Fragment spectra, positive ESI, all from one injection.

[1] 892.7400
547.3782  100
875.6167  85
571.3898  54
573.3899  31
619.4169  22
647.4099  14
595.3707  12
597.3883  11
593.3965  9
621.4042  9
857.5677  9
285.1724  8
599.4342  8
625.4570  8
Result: Best ion formula, uncertain: C57H98NO6+. This scan alone may not settle the call. Some main peaks are unassigned, so the spectrum may be mixed. Retention time: 26.4 min.

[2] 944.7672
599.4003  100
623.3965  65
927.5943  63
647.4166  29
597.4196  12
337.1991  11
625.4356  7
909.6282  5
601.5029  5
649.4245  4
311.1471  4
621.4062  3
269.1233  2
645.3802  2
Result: Best ion formula, uncertain: C61H102NO6+. Some main peaks are unassigned, so the spectrum may be mixed. Retention time: 26.4 min.

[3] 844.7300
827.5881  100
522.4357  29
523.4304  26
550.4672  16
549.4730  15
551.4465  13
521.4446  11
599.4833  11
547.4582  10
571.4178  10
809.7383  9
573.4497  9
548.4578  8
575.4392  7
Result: Best ion formula, uncertain: C53H96NO6+. The selected precursor is its M+2 isotope peak. Retention time: 26.4 min.

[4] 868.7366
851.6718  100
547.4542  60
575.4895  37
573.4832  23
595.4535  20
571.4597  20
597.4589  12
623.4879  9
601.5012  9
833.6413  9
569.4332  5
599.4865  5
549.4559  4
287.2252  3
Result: The ion is C55H98NO6+. Retention time: 26.5 min.

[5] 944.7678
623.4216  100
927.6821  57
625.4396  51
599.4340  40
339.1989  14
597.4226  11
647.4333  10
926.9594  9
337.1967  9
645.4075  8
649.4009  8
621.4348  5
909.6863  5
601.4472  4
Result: Best ion formula, uncertain: C61H102NO6+. Retention time: 26.6 min.

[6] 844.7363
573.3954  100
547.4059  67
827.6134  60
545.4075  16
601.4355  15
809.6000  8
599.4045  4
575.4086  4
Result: The ion is C53H98NO6+. This scan alone may not settle the call. Some main peaks are unassigned, so the spectrum may be mixed. Retention time: 26.6 min.

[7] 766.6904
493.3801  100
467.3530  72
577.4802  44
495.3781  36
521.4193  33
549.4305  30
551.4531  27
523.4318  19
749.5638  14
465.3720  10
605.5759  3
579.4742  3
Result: The ion is C47H92NO6+. This scan alone may not settle the call. Some main peaks are unassigned, so the spectrum may be mixed. Retention time: 26.7 min.

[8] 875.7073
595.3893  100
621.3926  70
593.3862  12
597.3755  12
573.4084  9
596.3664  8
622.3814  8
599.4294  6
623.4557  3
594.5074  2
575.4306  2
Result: The ion is C55H96NaO6+. This scan alone may not settle the call. Some main peaks are unassigned, so the spectrum may be mixed. Retention time: 26.7 min.

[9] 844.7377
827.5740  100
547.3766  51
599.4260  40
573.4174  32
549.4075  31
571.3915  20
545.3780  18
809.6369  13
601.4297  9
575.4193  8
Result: Best ion formula, uncertain: C53H98NO6+. Some main peaks are unassigned, so the spectrum may be mixed. Retention time: 26.8 min.

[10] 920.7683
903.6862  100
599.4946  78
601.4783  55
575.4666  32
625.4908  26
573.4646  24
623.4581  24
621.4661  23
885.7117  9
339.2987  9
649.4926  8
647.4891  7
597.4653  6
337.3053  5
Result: Best ion formula, uncertain: C59H102NO6+. Retention time: 26.8 min.

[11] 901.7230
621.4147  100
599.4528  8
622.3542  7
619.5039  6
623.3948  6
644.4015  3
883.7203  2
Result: Best ion formula, uncertain: C57H98NaO6+. Retention time: 26.8 min.
Peak formulas, by exact mass: 621.4147 C37H58NaO6+; 619.5039 C40H68NaO3+

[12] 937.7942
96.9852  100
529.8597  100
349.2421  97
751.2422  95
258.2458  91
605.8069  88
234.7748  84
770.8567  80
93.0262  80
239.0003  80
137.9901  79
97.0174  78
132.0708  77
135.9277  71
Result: Best ion formula, uncertain: C59H105N2O6+. This ion alone may not settle the call. Retention time: 26.8 min.

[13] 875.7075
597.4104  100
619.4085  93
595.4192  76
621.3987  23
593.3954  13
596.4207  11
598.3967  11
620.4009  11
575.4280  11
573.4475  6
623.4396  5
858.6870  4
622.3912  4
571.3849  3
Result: The ion is C55H96NaO6+. This scan alone may not settle the call. Retention time: 26.9 min.

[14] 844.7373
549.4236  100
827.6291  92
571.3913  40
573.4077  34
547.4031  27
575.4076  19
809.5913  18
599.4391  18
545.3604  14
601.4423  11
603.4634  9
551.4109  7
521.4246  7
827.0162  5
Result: Best ion formula, uncertain: C53H98NO6+. This scan alone may not settle the call. Some main peaks are unassigned, so the spectrum may be mixed. Retention time: 26.9 min.

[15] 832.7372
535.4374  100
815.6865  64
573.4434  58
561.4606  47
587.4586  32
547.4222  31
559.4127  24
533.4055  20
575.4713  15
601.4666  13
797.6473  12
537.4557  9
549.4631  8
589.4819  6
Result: Best ion formula, uncertain: C52H98NO6+. This scan alone may not settle the call. Some main peaks are unassigned, so the spectrum may be mixed. Retention time: 26.9 min.

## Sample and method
Instrument: LTQ Velos ETD
Run type: pooled QC
Method: LC-MS/MS lipidomics positive mode
Project: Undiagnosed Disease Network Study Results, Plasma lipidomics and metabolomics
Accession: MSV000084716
